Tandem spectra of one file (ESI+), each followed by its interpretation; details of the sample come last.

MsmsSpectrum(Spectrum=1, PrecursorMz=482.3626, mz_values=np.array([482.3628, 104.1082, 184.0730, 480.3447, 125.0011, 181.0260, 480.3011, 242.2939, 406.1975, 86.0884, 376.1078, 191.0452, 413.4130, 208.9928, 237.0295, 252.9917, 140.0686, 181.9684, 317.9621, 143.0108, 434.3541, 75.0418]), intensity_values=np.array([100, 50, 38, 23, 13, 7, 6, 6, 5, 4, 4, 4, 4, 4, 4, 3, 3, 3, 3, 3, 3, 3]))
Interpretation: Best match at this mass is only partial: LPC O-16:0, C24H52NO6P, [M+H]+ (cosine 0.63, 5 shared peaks). Ranked ion formulas (unconfirmed): C24H53NO6P+, score 0.16. Observed at 4.4 min.

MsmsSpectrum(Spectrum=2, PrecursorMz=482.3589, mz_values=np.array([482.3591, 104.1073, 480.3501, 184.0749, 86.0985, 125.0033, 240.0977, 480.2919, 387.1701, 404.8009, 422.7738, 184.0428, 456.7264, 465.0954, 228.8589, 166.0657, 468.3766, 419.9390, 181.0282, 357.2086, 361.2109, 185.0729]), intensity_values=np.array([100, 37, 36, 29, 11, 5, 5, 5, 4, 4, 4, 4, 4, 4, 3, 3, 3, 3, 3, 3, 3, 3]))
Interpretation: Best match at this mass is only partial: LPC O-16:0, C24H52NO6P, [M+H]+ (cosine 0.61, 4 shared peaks). Ranked ion formulas (unconfirmed): C24H53NO6P+, score 0.20; C31H48NO3+, score 0.10. Observed at 4.4 min.

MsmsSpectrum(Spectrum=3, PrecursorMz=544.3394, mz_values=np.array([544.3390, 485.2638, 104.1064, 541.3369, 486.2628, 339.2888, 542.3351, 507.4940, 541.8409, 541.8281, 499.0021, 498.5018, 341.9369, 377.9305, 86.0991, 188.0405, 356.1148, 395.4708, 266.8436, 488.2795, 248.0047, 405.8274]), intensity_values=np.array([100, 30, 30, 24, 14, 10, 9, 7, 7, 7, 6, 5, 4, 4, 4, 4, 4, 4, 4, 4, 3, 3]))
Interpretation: A weak lead: LPC 18:1, C26H52NO7P, [M+Na]+. Observed at 4.4 min.

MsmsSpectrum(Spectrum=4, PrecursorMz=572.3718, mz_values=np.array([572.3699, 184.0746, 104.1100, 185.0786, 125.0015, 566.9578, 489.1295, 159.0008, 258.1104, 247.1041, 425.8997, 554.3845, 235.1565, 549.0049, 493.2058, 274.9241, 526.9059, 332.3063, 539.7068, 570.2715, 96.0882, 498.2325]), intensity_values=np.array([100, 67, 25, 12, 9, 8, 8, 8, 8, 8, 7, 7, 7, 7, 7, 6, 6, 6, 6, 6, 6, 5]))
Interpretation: A weak lead: LPC 22:4, C30H54NO7P, [M+H]+. Estimated probability 0.65. Observed at 4.5 min.
Peak formulas, by exact mass: 125.0015 C2H6O4P+; 184.0746 C5H15NO4P+; 258.1104 C8H21NO6P+; 572.3699 precursor

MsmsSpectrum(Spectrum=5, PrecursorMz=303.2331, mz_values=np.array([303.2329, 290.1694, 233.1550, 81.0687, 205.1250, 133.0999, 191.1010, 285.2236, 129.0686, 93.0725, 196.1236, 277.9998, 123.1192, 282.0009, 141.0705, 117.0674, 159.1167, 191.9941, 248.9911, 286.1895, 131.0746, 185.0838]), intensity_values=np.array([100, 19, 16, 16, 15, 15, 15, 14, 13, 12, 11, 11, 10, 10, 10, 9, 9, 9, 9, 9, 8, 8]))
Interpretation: Tentative composition C20H31O2+. Observed at 4.5 min.

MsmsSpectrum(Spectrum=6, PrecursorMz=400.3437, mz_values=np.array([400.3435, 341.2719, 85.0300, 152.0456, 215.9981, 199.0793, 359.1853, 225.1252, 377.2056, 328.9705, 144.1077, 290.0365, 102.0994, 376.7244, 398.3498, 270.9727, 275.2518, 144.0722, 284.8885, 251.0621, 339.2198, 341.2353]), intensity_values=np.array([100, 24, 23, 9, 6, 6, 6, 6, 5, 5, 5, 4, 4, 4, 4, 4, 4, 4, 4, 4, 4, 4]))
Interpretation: Tentative composition C23H46NO4+. Observed at 4.5 min.

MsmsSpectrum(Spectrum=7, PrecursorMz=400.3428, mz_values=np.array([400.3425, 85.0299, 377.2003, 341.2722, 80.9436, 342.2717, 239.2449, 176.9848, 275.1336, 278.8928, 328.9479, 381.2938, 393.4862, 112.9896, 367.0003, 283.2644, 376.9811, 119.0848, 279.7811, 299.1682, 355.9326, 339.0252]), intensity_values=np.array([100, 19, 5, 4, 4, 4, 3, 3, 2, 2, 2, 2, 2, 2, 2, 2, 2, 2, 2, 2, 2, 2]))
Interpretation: The ion is C23H46NO4+. Observed at 4.6 min.

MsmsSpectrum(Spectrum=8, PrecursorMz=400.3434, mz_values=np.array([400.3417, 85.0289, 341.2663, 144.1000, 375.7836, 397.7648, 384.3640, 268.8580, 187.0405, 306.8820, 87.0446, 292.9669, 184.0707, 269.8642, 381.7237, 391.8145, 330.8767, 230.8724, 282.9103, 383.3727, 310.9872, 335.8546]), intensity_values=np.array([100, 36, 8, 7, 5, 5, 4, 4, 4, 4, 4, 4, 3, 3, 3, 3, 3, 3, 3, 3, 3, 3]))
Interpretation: The ion is C23H46NO4+. Observed at 4.6 min.

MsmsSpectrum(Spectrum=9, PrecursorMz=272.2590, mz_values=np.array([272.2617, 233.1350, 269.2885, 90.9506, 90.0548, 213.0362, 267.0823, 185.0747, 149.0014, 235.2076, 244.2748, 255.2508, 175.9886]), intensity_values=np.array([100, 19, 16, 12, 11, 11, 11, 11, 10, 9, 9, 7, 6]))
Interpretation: Tentative composition C16H34NO2+. Observed at 4.6 min.

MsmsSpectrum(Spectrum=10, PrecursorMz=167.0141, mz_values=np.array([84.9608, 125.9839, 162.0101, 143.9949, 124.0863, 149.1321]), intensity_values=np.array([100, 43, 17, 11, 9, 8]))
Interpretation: Reads as manganese adduct ion (MnC6H10NO+). Estimated probability 0.63. Observed at 4.6 min.

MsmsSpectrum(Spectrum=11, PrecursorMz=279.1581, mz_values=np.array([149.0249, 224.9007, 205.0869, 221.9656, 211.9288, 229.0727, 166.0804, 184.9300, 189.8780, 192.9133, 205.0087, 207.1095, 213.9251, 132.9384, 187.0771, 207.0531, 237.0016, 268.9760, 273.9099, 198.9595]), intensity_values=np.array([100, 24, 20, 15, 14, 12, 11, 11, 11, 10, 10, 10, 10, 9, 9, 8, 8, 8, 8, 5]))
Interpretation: Tentatively Dibutyl phthalate, CCCCOC(=O)c1ccccc1C(=O)OCCCC or a related isomer (C16H22O4, [M+H]+). Observed at 4.7 min.

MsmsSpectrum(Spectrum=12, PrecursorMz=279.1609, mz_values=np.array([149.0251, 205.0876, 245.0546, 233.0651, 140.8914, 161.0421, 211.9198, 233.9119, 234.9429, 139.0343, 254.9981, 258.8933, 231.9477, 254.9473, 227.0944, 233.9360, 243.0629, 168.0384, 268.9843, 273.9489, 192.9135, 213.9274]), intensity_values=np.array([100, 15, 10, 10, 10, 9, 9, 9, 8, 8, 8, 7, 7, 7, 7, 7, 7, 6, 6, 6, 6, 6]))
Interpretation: C16H23O4+; most likely C16H22O4 as [M+H]+. No structure assigned. Likely class: Benzene and substituted derivatives. Estimated probability 0.86. Observed at 4.7 min.
Peak formulas, by exact mass: 149.0251 C8H5O3+; 205.0876 C12H13O3+ (loss of C4H10O)
Chance of each structure for C16H22O4 [M+H]+: Dibutyl phthalate, CCCCOC(=O)c1ccccc1C(=O)OCCCC: 0.26; Butyl isobutyl phthalate, CCCCOC(=O)c1ccccc1C(=O)OCC(C)C: 0.05; not listed: 0.69

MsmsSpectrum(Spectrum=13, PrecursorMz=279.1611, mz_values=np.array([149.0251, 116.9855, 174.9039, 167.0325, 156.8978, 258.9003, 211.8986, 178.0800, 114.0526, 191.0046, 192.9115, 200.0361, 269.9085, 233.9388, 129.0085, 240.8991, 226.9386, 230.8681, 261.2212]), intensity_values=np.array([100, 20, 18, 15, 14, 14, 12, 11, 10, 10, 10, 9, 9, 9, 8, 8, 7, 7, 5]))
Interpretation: The ion is C16H23O4+. A better scan would help confirm this. Observed at 4.8 min.

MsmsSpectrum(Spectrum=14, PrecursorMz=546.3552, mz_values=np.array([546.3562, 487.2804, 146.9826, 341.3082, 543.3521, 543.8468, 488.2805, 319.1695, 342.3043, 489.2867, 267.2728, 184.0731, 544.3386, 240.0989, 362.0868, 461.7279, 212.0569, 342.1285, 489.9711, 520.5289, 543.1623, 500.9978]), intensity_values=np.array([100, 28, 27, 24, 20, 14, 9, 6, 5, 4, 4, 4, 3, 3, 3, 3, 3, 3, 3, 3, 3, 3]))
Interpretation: Probably LPC 20:3, C28H52NO7P, as [M+H]+. Observed at 4.9 min.

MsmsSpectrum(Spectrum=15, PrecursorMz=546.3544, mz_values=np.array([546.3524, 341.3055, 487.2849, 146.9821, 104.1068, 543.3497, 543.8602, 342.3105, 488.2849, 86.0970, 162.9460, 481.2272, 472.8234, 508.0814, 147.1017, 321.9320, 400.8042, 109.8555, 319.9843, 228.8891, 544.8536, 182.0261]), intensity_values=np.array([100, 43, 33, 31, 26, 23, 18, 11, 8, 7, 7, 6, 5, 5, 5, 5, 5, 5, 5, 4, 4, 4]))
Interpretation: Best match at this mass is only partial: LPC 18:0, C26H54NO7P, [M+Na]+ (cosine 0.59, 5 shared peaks). Precursor loses C3H9N to 487.2849. Observed at 4.9 min.

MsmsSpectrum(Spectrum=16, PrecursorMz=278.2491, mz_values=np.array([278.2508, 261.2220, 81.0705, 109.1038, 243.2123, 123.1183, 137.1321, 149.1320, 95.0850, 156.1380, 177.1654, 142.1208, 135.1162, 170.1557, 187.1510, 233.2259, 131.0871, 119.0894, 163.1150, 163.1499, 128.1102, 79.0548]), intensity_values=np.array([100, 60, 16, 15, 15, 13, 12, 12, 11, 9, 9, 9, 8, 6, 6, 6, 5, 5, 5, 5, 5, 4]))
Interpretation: A weak lead: FA 18:3 amide, C18H31NO, [M+H]+. Estimated probability 0.53. Observed at 5.0 min.
Peak formulas, by exact mass: 79.0548 C6H7+; 81.0705 C6H9+; 95.0850 C7H11+; 123.1183 C9H15+; 131.0871 C10H11+; 135.1162 C10H15+; 137.1321 C10H17+; 149.1320 C11H17+; 156.1380 C9H18NO+; 163.1499 C12H19+; 170.1557 C10H20NO+; 177.1654 C13H21+; 233.2259 C17H29+ (loss of CH3NO); 243.2123 C18H27+ (loss of H2O + NH3); 261.2220 C18H29O+ (loss of NH3); 278.2508 precursor

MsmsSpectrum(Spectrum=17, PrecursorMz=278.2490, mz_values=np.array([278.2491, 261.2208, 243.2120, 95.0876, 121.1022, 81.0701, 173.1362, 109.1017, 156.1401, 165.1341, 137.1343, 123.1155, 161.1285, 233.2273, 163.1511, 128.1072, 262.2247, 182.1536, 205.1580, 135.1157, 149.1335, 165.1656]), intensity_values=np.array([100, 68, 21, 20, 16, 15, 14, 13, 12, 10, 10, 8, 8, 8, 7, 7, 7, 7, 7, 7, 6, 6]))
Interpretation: A weak lead: FA 18:3 amide, C18H31NO, [M+H]+. Estimated probability 0.55. Observed at 5.0 min.
Peak formulas, by exact mass: 81.0701 C6H9+; 109.1017 C8H13+; 121.1022 C9H13+; 128.1072 C7H14NO+; 137.1343 C10H17+; 149.1335 C11H17+; 156.1401 C9H18NO+; 165.1656 C12H21+; 182.1536 C11H20NO+ (loss of C7H12); 205.1580 C14H21O+ (loss of C4H11N); 233.2273 C17H29+ (loss of CH3NO); 243.2120 C18H27+ (loss of H2O + NH3); 261.2208 C18H29O+ (loss of NH3); 278.2491 precursor

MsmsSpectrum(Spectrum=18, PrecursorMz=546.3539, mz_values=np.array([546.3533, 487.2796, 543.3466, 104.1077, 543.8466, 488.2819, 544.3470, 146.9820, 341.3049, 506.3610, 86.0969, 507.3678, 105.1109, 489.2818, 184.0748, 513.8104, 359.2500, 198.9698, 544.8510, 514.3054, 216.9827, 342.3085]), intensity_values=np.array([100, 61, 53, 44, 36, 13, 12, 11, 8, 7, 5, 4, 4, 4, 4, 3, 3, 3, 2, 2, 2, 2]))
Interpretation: Probably LPC 18:0, C26H54NO7P, as [M+Na]+. Estimated probability 0.86. Observed at 5.1 min.
Peak formulas, by exact mass: 86.0969 C5H12N+; 104.1077 C5H14NO+; 146.9820 C2H5NaO4P+; 341.3049 C21H41O3+; 487.2796 C23H45NaO7P+ (loss of C3H9N); 546.3533 precursor

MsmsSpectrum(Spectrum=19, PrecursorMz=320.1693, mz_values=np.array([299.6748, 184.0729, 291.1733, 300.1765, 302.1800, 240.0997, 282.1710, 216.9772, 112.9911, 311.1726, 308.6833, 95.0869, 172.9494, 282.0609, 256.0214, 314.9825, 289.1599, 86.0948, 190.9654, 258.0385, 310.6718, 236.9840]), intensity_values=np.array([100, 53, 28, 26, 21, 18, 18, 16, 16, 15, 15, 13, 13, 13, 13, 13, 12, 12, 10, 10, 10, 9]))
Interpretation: Not annotated. Observed at 5.1 min.

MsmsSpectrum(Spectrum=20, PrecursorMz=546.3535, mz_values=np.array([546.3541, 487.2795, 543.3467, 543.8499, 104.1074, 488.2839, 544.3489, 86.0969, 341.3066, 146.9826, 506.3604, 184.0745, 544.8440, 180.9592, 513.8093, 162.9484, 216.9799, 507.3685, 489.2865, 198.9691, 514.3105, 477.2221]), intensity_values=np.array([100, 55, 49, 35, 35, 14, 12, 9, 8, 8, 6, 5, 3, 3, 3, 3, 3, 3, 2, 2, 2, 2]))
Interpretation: Probably LPC 18:0, C26H54NO7P, as [M+Na]+. Estimated probability 0.86. Observed at 5.1 min.
Peak formulas, by exact mass: 86.0969 C5H12N+; 104.1074 C5H14NO+; 146.9826 C2H5NaO4P+; 341.3066 C21H41O3+; 487.2795 C23H45NaO7P+ (loss of C3H9N); 546.3541 precursor

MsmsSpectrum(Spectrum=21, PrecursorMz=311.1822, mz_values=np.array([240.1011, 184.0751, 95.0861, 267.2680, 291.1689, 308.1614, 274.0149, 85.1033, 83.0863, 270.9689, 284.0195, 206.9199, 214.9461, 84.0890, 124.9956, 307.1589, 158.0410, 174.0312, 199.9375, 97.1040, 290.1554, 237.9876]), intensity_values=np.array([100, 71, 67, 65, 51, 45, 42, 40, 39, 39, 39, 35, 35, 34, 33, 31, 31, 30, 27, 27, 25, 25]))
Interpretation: No confident match or formula. Observed at 5.1 min.

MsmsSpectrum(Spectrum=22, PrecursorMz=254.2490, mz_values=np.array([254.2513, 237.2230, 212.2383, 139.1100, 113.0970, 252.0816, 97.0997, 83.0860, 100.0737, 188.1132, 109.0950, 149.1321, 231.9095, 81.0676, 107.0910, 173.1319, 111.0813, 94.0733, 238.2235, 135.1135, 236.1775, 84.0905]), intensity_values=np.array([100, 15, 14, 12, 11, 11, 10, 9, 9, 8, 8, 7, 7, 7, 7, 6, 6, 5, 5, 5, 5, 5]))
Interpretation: Tentative composition C16H32NO+. Observed at 5.2 min.

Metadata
Species: Mus musculus
Instrument: Bruker impact HD (Q-TOF)
Preparation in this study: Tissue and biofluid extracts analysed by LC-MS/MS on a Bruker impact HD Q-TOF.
Time: embryonic day 17.5
Material: serum
Treatment: poly(I:C) (maternal immune stimulation)
Project: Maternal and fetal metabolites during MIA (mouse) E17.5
